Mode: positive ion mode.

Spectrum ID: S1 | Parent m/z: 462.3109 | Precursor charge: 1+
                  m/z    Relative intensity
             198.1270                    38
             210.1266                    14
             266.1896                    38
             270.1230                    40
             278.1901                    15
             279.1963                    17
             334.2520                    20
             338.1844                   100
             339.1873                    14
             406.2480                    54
Neutral losses: C4H8 to 406.2480. Likely echinulin, C=CC(C)(C)c1[nH]c2c(CC=C(C)C)cc(CC=C(C)C)cc2c1CC1N=C(O)C(C)N=C1O (C29H39N3O2, [M+H]+). Class: Carboxylic acids and derivatives. Confidence 0.85. Retention 586 s.
Candidates for C29H39N3O2 [M+H]+, with the chance of each: echinulin, C=CC(C)(C)c1[nH]c2c(CC=C(C)C)cc(CC=C(C)C)cc2c1CC1N=C(O)C(C)N=C1O (0.85); C=CC(C)(C)c1[nH]c2cc(CC=C(C)C)c(CC=C(C)C)cc2c1CC1NC(=O)C(C)NC1=O (0.04); not listed (0.11)

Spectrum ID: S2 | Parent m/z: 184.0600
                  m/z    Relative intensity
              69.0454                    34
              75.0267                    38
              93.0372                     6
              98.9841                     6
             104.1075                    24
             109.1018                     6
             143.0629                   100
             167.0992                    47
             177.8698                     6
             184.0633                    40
No confident formula. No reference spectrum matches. Retention 682 s.

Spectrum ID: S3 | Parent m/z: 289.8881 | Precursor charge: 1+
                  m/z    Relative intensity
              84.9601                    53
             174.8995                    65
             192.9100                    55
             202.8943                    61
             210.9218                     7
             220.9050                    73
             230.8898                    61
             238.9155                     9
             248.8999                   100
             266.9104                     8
Likely inorganic or metal-containing ion. Confidence 0.80. Retention 64 s.

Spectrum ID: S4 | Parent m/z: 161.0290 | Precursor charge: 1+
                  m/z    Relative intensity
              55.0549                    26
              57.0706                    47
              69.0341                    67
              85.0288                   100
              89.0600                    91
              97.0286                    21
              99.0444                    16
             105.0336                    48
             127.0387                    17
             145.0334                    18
Fragments with one fitting formula: 99.0444 C5H7O2+, 85.0288 C4H5O2+, 69.0341 C4H5O+, 57.0706 C4H9+, 55.0549 C4H7+. No confident formula. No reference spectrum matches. Retention 95 s.

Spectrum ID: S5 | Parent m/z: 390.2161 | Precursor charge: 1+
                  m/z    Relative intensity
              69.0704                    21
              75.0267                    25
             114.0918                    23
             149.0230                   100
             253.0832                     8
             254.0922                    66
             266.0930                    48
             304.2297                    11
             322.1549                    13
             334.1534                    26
Neutral losses: C4H8 to 334.1534, C5H8 to 322.1549. Assigned ions: 334.1534 C20H20N3O2+, 266.0930 C15H12N3O2+, 254.0922 C14H12N3O2+, 114.0918 C6H12NO+. Ion C24H28N3O2+, likely [M+H]+ of C24H27N3O2; structure open. Class: Indoles and derivatives. Confidence 0.97. Retention 578 s.
Candidates for C24H27N3O2 [M+H]+, with the chance of each: C=CC(C)(C)c1[nH]c2ccc(CC=C(C)C)cc2c1C=c1nc(O)c(=C)[nH]c1=O (0.08); C=CC(C)(C)c1[nH]c2c(CC=C(C)C)cccc2c1C=c1nc(O)c(=C)[nH]c1=O (0.06); C=CC(C)(C)c1[nH]c2cc(CC=C(C)C)ccc2c1C=c1nc(O)c(=C)nc1O (0.06); not listed (0.80)

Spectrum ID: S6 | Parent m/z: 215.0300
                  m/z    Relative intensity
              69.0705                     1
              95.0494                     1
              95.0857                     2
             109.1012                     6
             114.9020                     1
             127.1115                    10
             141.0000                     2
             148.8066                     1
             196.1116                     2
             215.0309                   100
Fragments with one fitting formula: 95.0494 C6H7O+. No confident formula. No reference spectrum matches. Retention 408 s.

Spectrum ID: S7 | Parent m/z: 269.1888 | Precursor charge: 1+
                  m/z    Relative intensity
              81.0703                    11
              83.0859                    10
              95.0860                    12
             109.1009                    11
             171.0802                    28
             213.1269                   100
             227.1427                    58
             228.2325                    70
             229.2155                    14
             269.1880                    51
Neutral losses: C3H6 to 227.1427, C4H8 to 213.1269. Fragments with one fitting formula: 109.1009 C8H13+, 95.0860 C7H11+, 83.0859 C6H11+, 81.0703 C6H9+. No confident formula. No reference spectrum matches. Retention 629 s.

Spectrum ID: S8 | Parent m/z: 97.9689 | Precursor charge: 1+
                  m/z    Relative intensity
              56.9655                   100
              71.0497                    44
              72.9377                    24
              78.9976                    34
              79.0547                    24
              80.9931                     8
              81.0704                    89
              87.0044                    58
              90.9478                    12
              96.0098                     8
No confident formula. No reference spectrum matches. Retention 46 s.

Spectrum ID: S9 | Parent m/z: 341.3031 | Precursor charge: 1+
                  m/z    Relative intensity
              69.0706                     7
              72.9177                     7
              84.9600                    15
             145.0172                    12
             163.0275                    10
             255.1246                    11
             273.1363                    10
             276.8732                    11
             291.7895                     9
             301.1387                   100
Tentative composition C21H41O3+. This scan alone may not settle the call. Some main peaks are unassigned, so the spectrum may be mixed. Retention 863 s.

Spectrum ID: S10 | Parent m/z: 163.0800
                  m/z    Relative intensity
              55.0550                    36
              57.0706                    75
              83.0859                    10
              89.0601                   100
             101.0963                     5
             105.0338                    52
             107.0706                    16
Fragments with one fitting formula: 89.0601 C4H9O2+, 83.0859 C6H11+, 57.0706 C4H9+, 55.0550 C4H7+. Often a marker: 89.0601 (polyethylene glycol unit); isomers are possible. No confident formula. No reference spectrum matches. Retention 672 s.

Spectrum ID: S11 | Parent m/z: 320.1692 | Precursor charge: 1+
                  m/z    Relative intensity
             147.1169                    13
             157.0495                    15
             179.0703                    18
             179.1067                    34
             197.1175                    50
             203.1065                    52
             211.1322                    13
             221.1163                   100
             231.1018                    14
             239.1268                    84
Tentative composition C14H26NO7+. Confidence 0.80. Retention 520 s.

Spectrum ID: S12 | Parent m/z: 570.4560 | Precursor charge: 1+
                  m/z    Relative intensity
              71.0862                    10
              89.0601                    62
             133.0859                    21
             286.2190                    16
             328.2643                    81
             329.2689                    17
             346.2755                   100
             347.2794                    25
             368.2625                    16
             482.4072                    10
The ion is C29H64NO9+. This scan alone may not settle the call. Retention 631 s.

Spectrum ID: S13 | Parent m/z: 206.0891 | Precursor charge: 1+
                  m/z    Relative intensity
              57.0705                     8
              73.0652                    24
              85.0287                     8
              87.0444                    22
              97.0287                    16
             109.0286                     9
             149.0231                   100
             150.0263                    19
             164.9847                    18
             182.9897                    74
Fragments with one fitting formula: 109.0286 C6H5O2+, 97.0287 C5H5O2+, 87.0444 C4H7O2+, 73.0652 C4H9O+, 57.0705 C4H9+. No confident formula. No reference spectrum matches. Retention 99 s.

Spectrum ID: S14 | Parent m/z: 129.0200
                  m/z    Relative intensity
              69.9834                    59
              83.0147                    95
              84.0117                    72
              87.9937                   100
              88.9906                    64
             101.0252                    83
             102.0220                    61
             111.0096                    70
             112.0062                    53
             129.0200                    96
Neutral losses: H2O to 111.0096, CO to 101.0252, CH2O2 to 83.0147. No confident formula. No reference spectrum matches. Retention 75 s.

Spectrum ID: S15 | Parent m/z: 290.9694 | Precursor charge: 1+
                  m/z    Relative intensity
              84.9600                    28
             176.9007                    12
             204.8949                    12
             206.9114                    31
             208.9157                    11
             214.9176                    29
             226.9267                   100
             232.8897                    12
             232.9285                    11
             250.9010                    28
Likely inorganic or metal-containing ion. Confidence 0.65. Retention 859 s.

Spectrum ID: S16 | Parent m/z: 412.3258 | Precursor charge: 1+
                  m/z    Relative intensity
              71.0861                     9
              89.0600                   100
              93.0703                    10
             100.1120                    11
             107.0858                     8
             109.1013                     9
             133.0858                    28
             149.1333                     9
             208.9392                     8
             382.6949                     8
Ion C20H46NO7+, likely [M+NH4]+ of C20H42O7; structure open. Class: Organooxygen compounds. This scan alone may not settle the call. Confidence 0.92. Retention 538 s.
Candidates for C20H42O7 [M+NH4]+, with the chance of each: CCCCCCCCOCCOCCOCCOCCOCCOCCO (0.43); CCCCC(CC)COCCOCCOCCOCCOCCOCCO (0.04); not listed (0.53)

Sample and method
The study covers: Bacteria, Fungi
Instrument: Q Exactive Plus
Material: building material coupon swab
Setting: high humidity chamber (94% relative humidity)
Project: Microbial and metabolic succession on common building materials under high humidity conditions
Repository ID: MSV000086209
